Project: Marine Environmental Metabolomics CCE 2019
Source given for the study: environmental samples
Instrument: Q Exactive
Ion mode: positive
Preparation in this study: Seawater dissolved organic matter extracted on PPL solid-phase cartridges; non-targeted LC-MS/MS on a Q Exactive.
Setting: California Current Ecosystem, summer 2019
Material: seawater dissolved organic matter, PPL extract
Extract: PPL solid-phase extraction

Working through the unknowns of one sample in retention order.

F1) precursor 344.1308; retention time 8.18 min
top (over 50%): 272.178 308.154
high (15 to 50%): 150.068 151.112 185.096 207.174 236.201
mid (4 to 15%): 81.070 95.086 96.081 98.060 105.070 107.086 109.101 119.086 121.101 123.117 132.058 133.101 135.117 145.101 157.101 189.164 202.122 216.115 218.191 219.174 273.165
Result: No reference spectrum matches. Formula: undetermined. Neutral losses: HCl to 308.154. By mass alone: 151.112 C10H15O+, 109.101 C8H13+, 107.086 C8H11+, 98.060 C5H8NO+, 96.081 C6H10N+.

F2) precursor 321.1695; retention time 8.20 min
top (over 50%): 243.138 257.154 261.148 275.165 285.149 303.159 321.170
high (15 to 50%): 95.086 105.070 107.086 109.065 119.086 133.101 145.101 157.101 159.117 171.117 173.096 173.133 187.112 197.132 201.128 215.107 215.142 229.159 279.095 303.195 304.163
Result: Main product ions: 303.159 C18H23O4+, 257.154 C17H21O2+, 243.138 C16H19O2+. Likely formula C18H24O5 ([M+H]+, ion C18H25O5+). Estimated probability 0.89.

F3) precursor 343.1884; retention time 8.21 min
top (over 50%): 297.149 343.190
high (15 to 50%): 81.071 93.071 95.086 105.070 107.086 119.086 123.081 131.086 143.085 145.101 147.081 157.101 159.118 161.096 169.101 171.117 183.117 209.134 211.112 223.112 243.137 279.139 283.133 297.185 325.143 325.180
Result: Tentative composition C14H32O7P+. The call may need more than this one scan. Estimated probability 0.55.
Candidates for C14H31O7P [M+H]+, with the chance of each: bis(2-butoxyethyl) 2-hydroxyethyl phosphate, CCCCOCCOP(=O)(OCCO)OCCOCCCC: 0.14 | CCCCOCCOCCOP(=O)(O)OCCOCCCC (in silico): 0.03 | something else: 0.83

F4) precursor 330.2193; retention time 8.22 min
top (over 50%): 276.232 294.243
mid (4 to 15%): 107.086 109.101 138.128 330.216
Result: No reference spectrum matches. Formula: undetermined. Neutral losses: HCl to 294.243. By mass alone: 138.128 C9H16N+, 109.101 C8H13+.

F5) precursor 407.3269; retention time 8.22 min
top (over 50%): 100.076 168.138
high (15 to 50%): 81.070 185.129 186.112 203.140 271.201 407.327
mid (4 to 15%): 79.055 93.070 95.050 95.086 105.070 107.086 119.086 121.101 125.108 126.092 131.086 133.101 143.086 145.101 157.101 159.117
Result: Assigned ions: 271.201 C14H27N2O3+, 186.112 C9H16NO3+, 185.129 C9H17N2O2+, 168.138 C10H18NO+, 100.076 C5H10NO+, 81.070 C6H9+. Likely formula C24H42N2O3 ([M+H]+, ion C24H43N2O3+). Estimated probability 0.81.

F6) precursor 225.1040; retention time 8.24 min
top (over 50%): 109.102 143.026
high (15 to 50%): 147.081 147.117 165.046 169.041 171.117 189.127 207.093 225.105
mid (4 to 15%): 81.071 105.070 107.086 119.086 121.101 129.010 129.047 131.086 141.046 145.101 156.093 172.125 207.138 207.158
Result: Likely formula C13H17ClO ([M+H]+, ion C13H18ClO+). Estimated probability 0.79.

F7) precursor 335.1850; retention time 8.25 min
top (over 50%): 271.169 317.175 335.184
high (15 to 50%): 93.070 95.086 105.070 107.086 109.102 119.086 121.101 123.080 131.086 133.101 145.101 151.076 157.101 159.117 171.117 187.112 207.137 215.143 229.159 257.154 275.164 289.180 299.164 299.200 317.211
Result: Composition C19H27O5+; not identified further. Estimated probability 1.00.

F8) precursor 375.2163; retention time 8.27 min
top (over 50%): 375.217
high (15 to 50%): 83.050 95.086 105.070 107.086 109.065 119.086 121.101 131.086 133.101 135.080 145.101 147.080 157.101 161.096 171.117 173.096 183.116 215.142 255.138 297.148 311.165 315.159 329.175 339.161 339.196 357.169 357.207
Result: Likely formula C22H30O5 ([M+H]+, ion C22H31O5+). Estimated probability 0.73.

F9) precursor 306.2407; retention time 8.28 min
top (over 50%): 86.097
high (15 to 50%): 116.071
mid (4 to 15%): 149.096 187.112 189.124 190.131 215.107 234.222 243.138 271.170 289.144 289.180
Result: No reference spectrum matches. Formula: undetermined. By mass alone: 116.071 C5H10NO2+, 86.097 C5H12N+. Possible markers: 86.097 (leucine or isoleucine immonium).

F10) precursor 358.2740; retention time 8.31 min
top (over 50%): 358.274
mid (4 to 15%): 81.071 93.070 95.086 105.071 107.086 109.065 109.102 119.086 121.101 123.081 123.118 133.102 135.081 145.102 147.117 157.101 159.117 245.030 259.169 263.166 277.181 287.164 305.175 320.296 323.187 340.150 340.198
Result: Tentative composition C23H36NO2+. This scan alone may not settle the call. Estimated probability 0.82.

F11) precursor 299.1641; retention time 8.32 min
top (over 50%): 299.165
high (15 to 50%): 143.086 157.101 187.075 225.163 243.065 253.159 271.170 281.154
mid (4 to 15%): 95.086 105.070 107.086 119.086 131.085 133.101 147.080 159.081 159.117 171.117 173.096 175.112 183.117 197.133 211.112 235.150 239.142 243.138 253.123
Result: Peaks explained: 281.154 C19H21O2+, 271.170 C18H23O2+, 253.159 C18H21O+, 187.075 C12H11O2+, 157.101 C12H13+, 143.086 C11H11+. Composition C19H23O3+; not identified further. Estimated probability 1.00.

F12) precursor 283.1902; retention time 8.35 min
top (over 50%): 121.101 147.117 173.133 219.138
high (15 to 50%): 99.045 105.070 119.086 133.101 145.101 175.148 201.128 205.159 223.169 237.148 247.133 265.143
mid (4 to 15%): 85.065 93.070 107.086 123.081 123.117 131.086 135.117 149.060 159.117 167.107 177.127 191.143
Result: Likely formula C16H26O4 ([M+H]+, ion C16H27O4+). Estimated probability 0.81.

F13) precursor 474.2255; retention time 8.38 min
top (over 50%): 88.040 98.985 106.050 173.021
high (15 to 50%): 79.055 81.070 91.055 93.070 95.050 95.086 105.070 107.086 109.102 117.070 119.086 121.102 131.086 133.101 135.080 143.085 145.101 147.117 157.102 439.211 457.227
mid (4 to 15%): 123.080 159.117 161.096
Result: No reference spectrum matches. Ranked ion formulas (unconfirmed): C22H37NO8P+ (score 0.16, explains 88%). By mass alone: 106.050 C3H8NO3+, 105.070 C8H9+, 93.070 C7H9+, 91.055 C7H7+, 88.040 C3H6NO2+. Possible markers: 91.055 (benzyl or tropylium).

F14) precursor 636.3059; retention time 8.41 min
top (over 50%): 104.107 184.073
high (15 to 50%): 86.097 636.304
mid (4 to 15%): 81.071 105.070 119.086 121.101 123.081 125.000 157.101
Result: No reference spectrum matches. Formula: undetermined. By mass alone: 105.070 C8H9+, 104.107 C5H14NO+, 86.097 C5H12N+. Possible markers: 104.107 (choline).

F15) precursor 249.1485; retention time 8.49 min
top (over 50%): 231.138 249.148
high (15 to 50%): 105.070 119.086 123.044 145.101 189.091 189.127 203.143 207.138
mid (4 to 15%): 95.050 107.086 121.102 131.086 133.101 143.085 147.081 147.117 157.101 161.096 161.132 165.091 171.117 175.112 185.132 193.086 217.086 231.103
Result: Main product ions: 231.138 C15H19O2+, 207.138 C13H19O2+, 203.143 C14H19O+, 189.127 C13H17O+. Likely formula C15H20O3 ([M+H]+, ion C15H21O3+). Class: Prenol lipids. Estimated probability 0.80.

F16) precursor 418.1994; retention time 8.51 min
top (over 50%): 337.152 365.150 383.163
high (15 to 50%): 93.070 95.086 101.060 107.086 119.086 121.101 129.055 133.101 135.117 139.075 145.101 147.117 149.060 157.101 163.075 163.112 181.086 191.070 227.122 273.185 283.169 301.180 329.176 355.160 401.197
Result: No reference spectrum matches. Formula: undetermined. Neutral losses: H2O + NH3 to 383.163. By mass alone: 157.101 C12H13+, 147.117 C11H15+, 107.086 C8H11+, 101.060 C5H9O2+, 95.086 C7H11+.

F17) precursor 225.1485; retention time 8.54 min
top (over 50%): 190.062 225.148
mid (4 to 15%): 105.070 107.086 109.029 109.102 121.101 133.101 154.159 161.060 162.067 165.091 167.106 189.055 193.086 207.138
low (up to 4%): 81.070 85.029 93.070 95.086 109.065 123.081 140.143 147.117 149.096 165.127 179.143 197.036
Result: Peaks explained: 207.138 C13H19O2+, 109.102 C8H13+, 109.029 C6H5O2+, 107.086 C8H11+. Likely formula C13H20O3 ([M+H]+, ion C13H21O3+).

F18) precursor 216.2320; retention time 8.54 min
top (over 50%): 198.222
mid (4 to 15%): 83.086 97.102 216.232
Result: Fragment formulas: 198.222 C13H28N+, 97.102 C7H13+, 83.086 C6H11+. A weak lead: SPB 13:0;O, C13H29NO, [M+H]+. Estimated probability 0.59.

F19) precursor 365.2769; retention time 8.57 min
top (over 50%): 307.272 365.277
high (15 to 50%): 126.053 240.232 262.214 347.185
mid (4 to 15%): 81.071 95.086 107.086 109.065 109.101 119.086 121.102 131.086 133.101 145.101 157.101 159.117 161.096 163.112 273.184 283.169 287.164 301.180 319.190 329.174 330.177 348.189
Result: Tentative composition C19H38N2NaO3+. This scan alone may not settle the call. Estimated probability 0.88.
